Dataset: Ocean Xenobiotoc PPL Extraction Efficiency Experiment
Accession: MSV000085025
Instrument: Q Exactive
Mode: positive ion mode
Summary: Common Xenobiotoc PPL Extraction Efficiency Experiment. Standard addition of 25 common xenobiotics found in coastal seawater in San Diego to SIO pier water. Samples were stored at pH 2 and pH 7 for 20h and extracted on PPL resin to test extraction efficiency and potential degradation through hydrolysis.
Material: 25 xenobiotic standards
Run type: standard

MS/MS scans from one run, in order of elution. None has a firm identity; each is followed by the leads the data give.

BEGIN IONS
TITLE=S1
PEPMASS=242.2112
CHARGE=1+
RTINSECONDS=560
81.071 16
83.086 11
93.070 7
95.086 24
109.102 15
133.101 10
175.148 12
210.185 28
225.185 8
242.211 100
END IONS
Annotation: [M+H]+ of C14H27NO2; a weak lead is methyl (Z)-13-aminotridec-8-enoate, COC(=O)CCCCCCC=CCCCCN or something close to it. Estimated probability 0.55.
Peak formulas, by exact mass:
81.071 C6H9+ (C8H19NO2 lost)
83.086 C6H11+ (C8H17NO2 lost)
93.070 C7H9+ (C7H19NO2 lost)
95.086 C7H11+ (C7H17NO2 lost)
109.102 C8H13+ (C6H15NO2 lost)
133.101 C10H13+ (C4H15NO2 lost)
175.148 C13H19+ (CH9NO2 lost)
210.185 C13H24NO+ (CH4O lost)
225.185 C14H25O2+ (NH3 lost)
242.211 C14H28NO2+ (precursor)
Structure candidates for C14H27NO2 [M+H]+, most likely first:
methyl (Z)-13-aminotridec-8-enoate, COC(=O)CCCCCCC=CCCCCN: 55%
not listed: 45%

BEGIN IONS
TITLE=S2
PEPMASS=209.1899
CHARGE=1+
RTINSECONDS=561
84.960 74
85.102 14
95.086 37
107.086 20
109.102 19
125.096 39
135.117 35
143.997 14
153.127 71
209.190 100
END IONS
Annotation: Ion formula C14H25O+; adduct and structure open. Estimated probability 0.97.
Peak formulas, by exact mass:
85.102 C6H13+ (C8H12O lost)
95.086 C7H11+ (C7H14O lost)
107.086 C8H11+ (C6H14O lost)
109.102 C8H13+ (C6H12O lost)
125.096 C8H13O+ (C6H12 lost)
135.117 C10H15+ (C4H10O lost)
153.127 C10H17O+ (C4H8 lost)
209.190 C14H25O+ (precursor)
Structure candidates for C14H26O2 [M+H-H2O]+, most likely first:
2,4,7,9-Tetramethyl-5-decyne-4,7-diol, CC(C)CC(C)(O)C#CC(C)(O)CC(C)C: 30%
not listed: 70%

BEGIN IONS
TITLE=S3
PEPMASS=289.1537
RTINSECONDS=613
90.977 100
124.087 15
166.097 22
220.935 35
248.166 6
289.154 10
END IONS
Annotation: Best ion formula, uncertain: C12H27NaO4P+. A better scan would help confirm this. Some main peaks are unassigned, so the spectrum may be mixed.

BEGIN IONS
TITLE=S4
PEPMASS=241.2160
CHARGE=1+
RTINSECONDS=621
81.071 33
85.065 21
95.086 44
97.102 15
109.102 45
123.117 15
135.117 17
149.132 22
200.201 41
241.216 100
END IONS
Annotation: C15H29O2+; most likely C15H28O2 as [M+H]+. No structure assigned. Estimated probability 0.88.
Peak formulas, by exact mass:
81.071 C6H9+ (C9H20O2 lost)
85.065 C5H9O+ (C10H20O lost)
95.086 C7H11+ (C8H18O2 lost)
97.102 C7H13+ (C8H16O2 lost)
109.102 C8H13+ (C7H16O2 lost)
123.117 C9H15+ (C6H14O2 lost)
241.216 C15H29O2+ (precursor)

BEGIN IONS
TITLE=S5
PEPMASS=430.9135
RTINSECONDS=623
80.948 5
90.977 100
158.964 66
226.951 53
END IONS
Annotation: Probably not a sample metabolite as such: salt cluster ion, C6H6O12Na7+. Estimated probability 0.84.

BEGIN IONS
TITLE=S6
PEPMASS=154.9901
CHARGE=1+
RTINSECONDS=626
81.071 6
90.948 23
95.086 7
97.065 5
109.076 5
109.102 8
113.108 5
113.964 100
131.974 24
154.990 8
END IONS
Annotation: Probably not a sample metabolite as such: iron adduct ion, FeC4H7N2O+. Estimated probability 0.92.

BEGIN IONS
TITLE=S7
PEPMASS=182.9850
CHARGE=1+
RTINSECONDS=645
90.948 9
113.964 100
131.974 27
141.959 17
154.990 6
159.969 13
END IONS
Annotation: Reads as inorganic or metal-containing ion. Estimated probability 0.80.

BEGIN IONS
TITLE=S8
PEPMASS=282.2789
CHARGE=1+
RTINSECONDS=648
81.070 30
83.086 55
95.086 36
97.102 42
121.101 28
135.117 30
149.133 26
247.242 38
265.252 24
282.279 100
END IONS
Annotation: Tentatively the lipid FA 18:1 amide (C18H35NO, [M+H]+). Estimated probability 0.63.
Peak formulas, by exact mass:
81.070 C6H9+
83.086 C6H11+ (C12H25NO lost)
95.086 C7H11+ (C11H25NO lost)
97.102 C7H13+ (C11H23NO lost)
121.101 C9H13+ (C9H23NO lost)
135.117 C10H15+ (C8H21NO lost)
149.133 C11H17+ (C7H19NO lost)
247.242 C18H31+ (H2O + NH3 lost)
265.252 C18H33O+ (NH3 lost)
282.279 C18H36NO+ (precursor)

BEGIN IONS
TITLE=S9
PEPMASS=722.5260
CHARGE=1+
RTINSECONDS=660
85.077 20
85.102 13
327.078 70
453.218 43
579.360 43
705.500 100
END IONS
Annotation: Best ion formula, uncertain: C45H73NO4P+.

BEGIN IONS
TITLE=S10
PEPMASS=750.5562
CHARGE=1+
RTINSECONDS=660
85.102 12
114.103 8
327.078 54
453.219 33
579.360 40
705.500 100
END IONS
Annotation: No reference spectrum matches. Ranked ion formulas (unconfirmed): C49H72N3O3+ (score 0.44, explains 75%). Neutral losses: C2H7N to 705.500. Small ions: 114.103 C5H12N3+, 85.102 C6H13+.

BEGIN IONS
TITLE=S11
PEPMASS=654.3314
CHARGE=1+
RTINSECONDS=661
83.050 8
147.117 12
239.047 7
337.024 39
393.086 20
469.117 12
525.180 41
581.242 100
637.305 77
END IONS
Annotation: Best ion formula, uncertain: C33H54NO8P2+.

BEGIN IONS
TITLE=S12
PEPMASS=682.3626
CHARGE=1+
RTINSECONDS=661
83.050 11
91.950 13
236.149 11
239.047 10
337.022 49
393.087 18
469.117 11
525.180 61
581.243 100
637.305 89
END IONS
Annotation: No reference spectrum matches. No formula scored well. Small ions: 83.050 C5H7O+.

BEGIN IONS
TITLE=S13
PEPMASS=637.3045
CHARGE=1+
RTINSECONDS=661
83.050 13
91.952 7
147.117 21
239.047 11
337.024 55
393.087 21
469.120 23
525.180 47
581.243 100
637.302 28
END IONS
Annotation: [M+H]+ of C33H50O8P2; best candidate, uncertain: CC(C)(C)c1ccc(OP2(=O)OCC3(CO2)COP(=O)(Oc2ccc(C(C)(C)C)cc2C(C)(C)C)OC3)c(C(C)(C)C)c1. Class: Organic phosphoric acids and derivatives. Estimated probability 0.64.
Peak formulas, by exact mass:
83.050 C5H7O+
147.117 C11H15+
239.047 C11H12O4P+
337.024 C11H15O8P2+
393.087 C15H23O8P2+
469.120 C21H27O8P2+ (C12H24 lost)
581.243 C29H43O8P2+ (C4H8 lost)
637.302 C33H51O8P2+ (precursor)
Structure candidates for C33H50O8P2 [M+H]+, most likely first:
CC(C)(C)c1ccc(OP2(=O)OCC3(CO2)COP(=O)(Oc2ccc(C(C)(C)C)cc2C(C)(C)C)OC3)c(C(C)(C)C)c1: 64%
not listed: 36%

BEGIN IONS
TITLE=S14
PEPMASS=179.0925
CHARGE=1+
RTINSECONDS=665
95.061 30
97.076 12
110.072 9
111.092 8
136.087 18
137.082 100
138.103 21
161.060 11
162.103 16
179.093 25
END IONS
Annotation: C8H11N4O+; most likely C8H10N4O as [M+H]+. No structure assigned. Estimated probability 0.86.
Peak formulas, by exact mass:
95.061 C5H7N2+ (C3H4N2O lost)
97.076 C5H9N2+ (C3H2N2O lost)
110.072 C5H8N3+ (C3H3NO lost)
111.092 C6H11N2+ (C2N2O lost)
136.087 C7H10N3+ (HNCO lost)
137.082 C6H9N4+ (C2H2O lost)
161.060 C8H7N3O+•
179.093 C8H11N4O+ (precursor)

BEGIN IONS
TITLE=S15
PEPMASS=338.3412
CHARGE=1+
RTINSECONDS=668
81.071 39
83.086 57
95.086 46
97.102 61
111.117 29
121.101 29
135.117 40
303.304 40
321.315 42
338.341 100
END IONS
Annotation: C22H44NO+; most likely C22H43NO as [M+H]+. No structure assigned. Estimated probability 0.98.
Peak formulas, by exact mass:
81.071 C6H9+
83.086 C6H11+
95.086 C7H11+
97.102 C7H13+
111.117 C8H15+
121.101 C9H13+
135.117 C10H15+
338.341 C22H44NO+ (precursor)

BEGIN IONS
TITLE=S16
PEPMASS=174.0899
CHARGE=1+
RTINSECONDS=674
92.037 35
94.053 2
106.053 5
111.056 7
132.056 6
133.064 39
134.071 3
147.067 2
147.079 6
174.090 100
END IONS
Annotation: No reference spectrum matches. No formula scored well. Neutral losses: HCN to 147.079. Small ions: 147.067 C7H7N4+, 134.071 C7H8N3+, 132.056 C7H6N3+.

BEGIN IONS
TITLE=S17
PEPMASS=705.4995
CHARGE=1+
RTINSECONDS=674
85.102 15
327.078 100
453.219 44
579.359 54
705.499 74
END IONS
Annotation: Best ion formula, uncertain: C45H70O4P+.

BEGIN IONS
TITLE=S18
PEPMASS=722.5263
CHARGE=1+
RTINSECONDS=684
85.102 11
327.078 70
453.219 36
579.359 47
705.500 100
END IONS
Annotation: Best ion formula, uncertain: C45H73NO4P+.

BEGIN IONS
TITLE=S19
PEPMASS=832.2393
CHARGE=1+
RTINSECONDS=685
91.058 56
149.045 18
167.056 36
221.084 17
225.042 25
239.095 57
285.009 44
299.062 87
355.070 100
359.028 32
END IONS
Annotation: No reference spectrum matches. No formula scored well. Small ions: 149.045 C5H9O5+.

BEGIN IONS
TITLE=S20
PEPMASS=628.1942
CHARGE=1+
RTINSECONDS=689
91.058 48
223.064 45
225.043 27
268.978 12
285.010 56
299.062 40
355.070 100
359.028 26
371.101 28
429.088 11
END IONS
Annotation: Reads as siloxane background ion. Estimated probability 0.95.

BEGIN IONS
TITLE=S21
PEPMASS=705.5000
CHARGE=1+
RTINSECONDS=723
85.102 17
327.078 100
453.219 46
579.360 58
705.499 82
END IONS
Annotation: Best ion formula, uncertain: C45H70O4P+. Class: Organic phosphoric acids and derivatives. Estimated probability 0.67.
Peak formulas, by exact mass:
85.102 C6H13+
453.219 C27H34O4P+
579.360 C36H52O4P+ (C9H18 lost)
705.499 C45H70O4P+ (precursor)
Structure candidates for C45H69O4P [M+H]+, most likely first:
tris(2-nonylphenyl) phosphate, CCCCCCCCCc1ccccc1OP(=O)(Oc1ccccc1CCCCCCCCC)Oc1ccccc1CCCCCCCCC: 9%
tris[2-(7-methyloctyl)phenyl] phosphate, CC(C)CCCCCCc1ccccc1OP(=O)(Oc1ccccc1CCCCCCC(C)C)Oc1ccccc1CCCCCCC(C)C: 7%
tris(4-nonylphenyl) phosphate, CCCCCCCCCc1ccc(OP(=O)(Oc2ccc(CCCCCCCCC)cc2)Oc2ccc(CCCCCCCCC)cc2)cc1: 7%
CCCCCCC(C)(C)c1ccc(OP(=O)(Oc2ccc(C(C)(C)CCCCCC)cc2)Oc2ccc(C(C)(C)CCCCCC)cc2)cc1 (in silico): 4%
not listed: 73%

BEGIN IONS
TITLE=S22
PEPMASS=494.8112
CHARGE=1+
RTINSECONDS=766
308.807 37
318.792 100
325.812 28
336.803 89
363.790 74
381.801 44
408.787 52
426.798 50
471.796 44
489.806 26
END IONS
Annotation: Reads as inorganic or metal-containing ion. Estimated probability 0.80.

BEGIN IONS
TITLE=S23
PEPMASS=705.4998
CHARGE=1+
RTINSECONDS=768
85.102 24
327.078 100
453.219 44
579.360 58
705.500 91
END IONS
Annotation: Best ion formula, uncertain: C45H70O4P+.

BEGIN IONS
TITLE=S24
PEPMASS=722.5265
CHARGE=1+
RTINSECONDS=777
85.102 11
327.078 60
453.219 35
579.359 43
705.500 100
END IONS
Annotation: Best ion formula, uncertain: C45H73NO4P+.

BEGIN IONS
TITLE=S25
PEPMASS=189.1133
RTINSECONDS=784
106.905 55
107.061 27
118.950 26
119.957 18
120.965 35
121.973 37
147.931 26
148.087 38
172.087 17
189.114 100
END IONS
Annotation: Ion formula C10H13N4+; adduct and structure open.
